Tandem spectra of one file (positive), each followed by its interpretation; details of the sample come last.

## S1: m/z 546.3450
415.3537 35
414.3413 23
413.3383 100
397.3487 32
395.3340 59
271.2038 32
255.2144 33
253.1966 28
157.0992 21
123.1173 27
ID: The ion is C28H52NO7S+. Retention 318 s.

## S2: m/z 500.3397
368.3401 29
367.3362 100
257.2243 31
215.1790 21 C16H23+
175.1479 17 C13H19+
163.1491 22 C12H19+
161.1324 33 C12H17+
149.1321 26 C11H17+
147.1178 24 C11H15+
135.1174 18 C10H15+
ID: Ion C27H50NO5S+, likely [M+NH4]+ of C27H46O5S; structure open. Class: Steroids and steroid derivatives. Estimated probability 0.92. Retention 267 s.
Ranked candidates for C27H46O5S [M+NH4]+: larsucosterol, CC(CCCC(C)(C)O)C1CCC2C3CC=C4CC(OS(=O)(=O)O)CCC4(C)C3CCC12C 0.25; CC(C)CCC(O)C(C)C1CCC2C3CC=C4CC(OS(=O)(=O)O)CCC4(C)C3CCC12C 0.14; hydroxycholesterol 24-sulfate, CC(C)C(CCC(C)C1CCC2C3CC=C4CC(O)CCC4(C)C3CCC12C)OS(=O)(=O)O 0.07; CC(CCCC(C)C1CCC2C3CC=C4CCCCC4(C)C3CCC12C)C(O)OS(=O)(=O)O 0.05; none of these 0.49

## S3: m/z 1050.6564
539.3004 23
534.3450 48
493.2970 22
482.3025 50
481.2976 100
459.3439 60
455.3906 23
454.3883 86 C27H52NO4+
402.3434 26
401.3417 78 C27H45O2+
ID: Ion C54H100NO14S2+, likely [2M+NH4]+ of C27H48O7S; structure open. Class: Steroids and steroid derivatives. This ion alone may not settle the call. Estimated probability 0.77. Retention 314 s.

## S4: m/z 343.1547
251.0461 3
184.0731 5
164.0780 11
163.0765 54
142.0846 3
139.0998 4
115.0583 3
106.0395 5
105.0336 100 C7H5O+
ID: Likely Di(propylene glycol) dibenzoate, CC(COCC(C)OC(=O)c1ccccc1)OC(=O)c1ccccc1 or a close isomer (C20H22O5, [M+H]+). A better scan would help confirm this. Estimated probability 0.71. Retention 372 s.
Ranked candidates for C20H22O5 [M+H]+: Di(propylene glycol) dibenzoate, CC(COCC(C)OC(=O)c1ccccc1)OC(=O)c1ccccc1 0.42; 3-(3-benzoyloxypropoxy)propyl benzoate, O=C(OCCCOCCCOC(=O)c1ccccc1)c1ccccc1 0.10; 2-(2-benzoyloxypropoxy)propyl benzoate, CC(COC(=O)c1ccccc1)OCC(C)OC(=O)c1ccccc1 0.09; 3-(2-benzoyloxypropoxy)propyl benzoate, CC(COCCCOC(=O)c1ccccc1)OC(=O)c1ccccc1 0.08; none of these 0.31

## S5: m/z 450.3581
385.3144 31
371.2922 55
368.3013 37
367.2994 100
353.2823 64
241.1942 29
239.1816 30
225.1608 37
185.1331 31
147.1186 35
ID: Best ion formula, uncertain: C27H48NO4+. Retention 264 s.

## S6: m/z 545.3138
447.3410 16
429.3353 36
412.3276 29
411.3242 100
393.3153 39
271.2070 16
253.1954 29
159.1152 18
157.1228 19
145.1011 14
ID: Ion C28H49O8S+, likely [M+H]+ of C28H48O8S; structure open. Some main peaks are unassigned, so the spectrum may be mixed. Retention 269 s.

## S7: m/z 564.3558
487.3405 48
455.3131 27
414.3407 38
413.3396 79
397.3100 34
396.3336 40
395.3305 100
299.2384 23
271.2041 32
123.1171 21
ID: The ion is C28H54NO8S+. This ion alone may not settle the call. Retention 294 s.

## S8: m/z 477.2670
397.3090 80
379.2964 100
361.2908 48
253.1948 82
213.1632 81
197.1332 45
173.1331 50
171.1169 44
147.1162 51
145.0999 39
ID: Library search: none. No confident formula. Mass differences fit SO3 to 397.3090. By mass alone: 173.1331 C13H17+, 171.1169 C13H15+, 147.1162 C11H15+. Retention 286 s.

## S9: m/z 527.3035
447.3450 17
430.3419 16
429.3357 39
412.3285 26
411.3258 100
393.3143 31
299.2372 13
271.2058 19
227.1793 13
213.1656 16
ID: Ion C28H47O7S+, likely [M+H]+ of C28H46O7S; structure open. Retention 268 s.

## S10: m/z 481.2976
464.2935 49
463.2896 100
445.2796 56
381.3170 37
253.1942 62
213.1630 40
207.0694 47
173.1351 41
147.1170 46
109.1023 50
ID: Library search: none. No confident formula. By mass alone: 147.1170 C11H15+. Retention 264 s.

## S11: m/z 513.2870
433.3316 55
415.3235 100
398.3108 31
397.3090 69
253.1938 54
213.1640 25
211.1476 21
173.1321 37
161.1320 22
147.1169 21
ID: Best ion formula, uncertain: C27H45O7S+. A better scan would help confirm this. Retention 260 s.

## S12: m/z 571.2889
509.3486 4
493.3316 4
492.3367 24
491.3359 100 C27H48NaO6+ (loss of SO3)
489.3266 3
475.3253 3
474.3288 5
473.3159 10
472.3755 3
433.3235 2
ID: Ion C27H48NaO9S+, likely [M+Na]+ of C27H48O9S; structure open. This ion alone may not settle the call. Estimated probability 0.74. Retention 262 s.

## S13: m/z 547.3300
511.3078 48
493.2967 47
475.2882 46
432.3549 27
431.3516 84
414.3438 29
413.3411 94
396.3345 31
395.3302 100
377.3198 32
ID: Ion C28H51O8S+, likely [M+H]+ of C28H50O8S; structure open. Retention 292 s.

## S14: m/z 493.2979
493.2976 63 precursor
475.2906 65
395.3299 100 C28H43O+ (loss of H2O4S)
377.3201 67
255.2102 77 C19H27+
253.1947 74 C19H25+
213.1623 78
159.1169 71 C12H15+
147.1171 97 C11H15+
145.1009 69 C11H13+
ID: Best ion formula, uncertain: C28H45O5S+. Estimated probability 0.69. Retention 286 s.

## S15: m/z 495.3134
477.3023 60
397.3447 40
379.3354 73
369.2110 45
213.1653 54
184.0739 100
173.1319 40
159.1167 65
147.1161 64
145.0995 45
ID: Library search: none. No confident formula. Mass differences fit H2O to 477.3023. By mass alone: 173.1319 C13H17+, 159.1167 C12H15+, 147.1161 C11H15+. Retention 336 s.

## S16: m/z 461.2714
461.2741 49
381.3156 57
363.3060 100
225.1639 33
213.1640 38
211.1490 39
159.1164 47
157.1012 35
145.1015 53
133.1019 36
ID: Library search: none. No confident formula. Mass differences fit SO3 to 381.3156. By mass alone: 159.1164 C12H15+, 157.1012 C12H13+, 145.1015 C11H13+. Retention 296 s.

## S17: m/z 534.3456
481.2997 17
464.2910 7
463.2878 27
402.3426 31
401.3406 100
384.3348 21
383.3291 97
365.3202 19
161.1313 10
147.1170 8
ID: Best ion formula, uncertain: C27H52NO7S+. This ion alone may not settle the call. Retention 303 s.

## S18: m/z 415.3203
397.3130 50
379.2999 100 C27H39O+ (loss of 2 H2O)
313.2509 40
295.2426 47 C22H31+ (loss of C5H12O3)
201.1631 44 C15H21+
199.1468 51
173.1326 48 C13H17+
161.1320 65 C12H17+
147.1185 74
133.1015 41 C10H13+
ID: Tentatively trihydroxycholestanoic acid, CC(CCCC(C)C1CCC2C3C(O)CC4CC(O)CCC4(C)C3CC(O)C12C)C(=O)O or a related isomer (C27H46O5, [M+H-2H2O]+). Class: Steroids and steroid derivatives. Estimated probability 0.57. Retention 356 s.

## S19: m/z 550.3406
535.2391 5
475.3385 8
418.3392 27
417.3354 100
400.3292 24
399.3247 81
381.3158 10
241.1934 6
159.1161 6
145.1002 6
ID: Best ion formula, uncertain: C27H52NO8S+. This ion alone may not settle the call. Retention 280 s.

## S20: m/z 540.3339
504.3112 100
493.2997 43 C28H45O5S+ (loss of CH5NO)
475.2876 55 C28H43O4S+ (loss of CH7NO2)
399.3247 74 C27H43O2+ (loss of C2H7NO4S)
381.3127 69
379.2945 95
255.2109 67 C19H27+
253.1945 80 C19H25+
159.1170 67 C12H15+
145.1005 84 C11H13+
ID: Best ion formula, uncertain: C29H50NO6S+. This ion alone may not settle the call. Estimated probability 0.80. Retention 286 s.

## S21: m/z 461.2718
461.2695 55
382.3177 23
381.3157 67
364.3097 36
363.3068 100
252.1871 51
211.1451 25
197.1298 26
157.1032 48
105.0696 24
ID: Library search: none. No confident formula. Mass differences fit SO3 to 381.3157. By mass alone: 105.0696 C8H9+. Retention 340 s.

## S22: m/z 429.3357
411.3282 100
393.3153 93 C28H41O+ (loss of 2 H2O)
253.1961 74 C19H25+ (loss of C9H20O3)
211.1505 55
173.1348 59
171.1176 60 C13H15+
165.1276 59 C11H17O+
147.1177 72 C11H15+
145.1017 72 C11H13+
119.0862 75 C9H11+
ID: The ion is C28H45O3+. Class: Steroids and steroid derivatives. Estimated probability 0.97. Retention 320 s.

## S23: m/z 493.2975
475.2888 35 C28H43O4S+ (loss of H2O)
271.2054 100 C19H27O+
255.2110 66 C19H27+
253.1946 59 C19H25+
213.1631 32 C16H21+
173.1318 33 C13H17+
159.1171 45 C12H15+
147.1169 75 C11H15+
145.1014 45 C11H13+
123.1169 91 C9H15+
ID: Best ion formula, uncertain: C28H45O5S+. Estimated probability 0.69. Retention 315 s.

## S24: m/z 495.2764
425.2867 65
415.3220 64 C27H43O3+ (loss of SO3)
397.3088 76 C27H41O2+ (loss of H2O4S)
381.3149 48
271.2049 47 C19H27O+
254.2000 47
253.1952 100 C19H25+
159.1152 51
147.1167 68 C11H15+
145.1017 54 C11H13+
ID: Best ion formula, uncertain: C27H43O6S+. A better scan would help confirm this. Estimated probability 0.77. Retention 289 s.

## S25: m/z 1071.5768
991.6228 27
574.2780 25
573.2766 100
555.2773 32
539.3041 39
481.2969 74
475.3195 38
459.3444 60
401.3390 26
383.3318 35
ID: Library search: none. No confident formula. Mass differences fit SO3 to 991.6228. Retention 310 s.

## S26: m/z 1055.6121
540.3038 12
539.3005 45
481.2968 12
460.3461 25
459.3439 100 C27H48NaO4+
455.3914 6 C28H55O2S+
454.3887 11
441.3327 14 C27H46NaO3+
402.3454 6
401.3401 11
ID: Best ion formula, uncertain: C54H96NaO14S2+. Estimated probability 0.65. Retention 312 s.

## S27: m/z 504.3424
504.3435 12 precursor
459.2495 4
446.2748 29
445.2701 100 C21H43NaO6P+ (loss of C3H9N)
409.1184 6
184.0737 4
164.9971 5
146.9801 4
131.0599 4
104.1086 19
ID: Best ion formula, uncertain: C24H52NNaO6P+. Class: Glycerophospholipids. Estimated probability 0.62. Retention 359 s.

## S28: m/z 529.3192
431.3505 32 C28H47O3+ (loss of H2O4S)
413.3412 83
396.3348 28
395.3304 100
377.3218 26
271.2057 34 C19H27O+
253.1935 42
227.1790 24 C17H23+
213.1629 25 C16H21+
159.1161 26 C12H15+
ID: The ion is C28H49O7S+. Class: Steroids and steroid derivatives. Estimated probability 0.99. Retention 294 s.

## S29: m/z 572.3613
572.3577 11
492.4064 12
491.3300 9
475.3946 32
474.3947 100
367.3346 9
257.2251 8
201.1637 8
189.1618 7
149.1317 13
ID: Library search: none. No confident formula. Mass differences fit SO3 to 492.4064. By mass alone: 149.1317 C11H17+. Retention 270 s.

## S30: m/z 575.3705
573.2808 12
555.2631 16
522.3224 11 C29H48NO5S+ (loss of 2 H2O + NH3)
505.3130 46
504.3127 100 C29H46NO4S+ (loss of H9NO3)
380.3040 11
379.3003 31
253.1934 16
142.9377 29
126.0222 12 C2H8NO3S+
ID: Best ion formula, uncertain: C29H55N2O7S+. This ion alone may not settle the call. Estimated probability 0.63. Retention 285 s.

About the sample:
Species named by the depositors: Chordata
MS platform: maXis
Run details: method: C18 reverse phase, ESI positive, maXis Impact HD; material: feces (bile acid extract); animal group: fish; extract: methanol (100%); health: no disease reported
Dataset: TEST Bile Acids
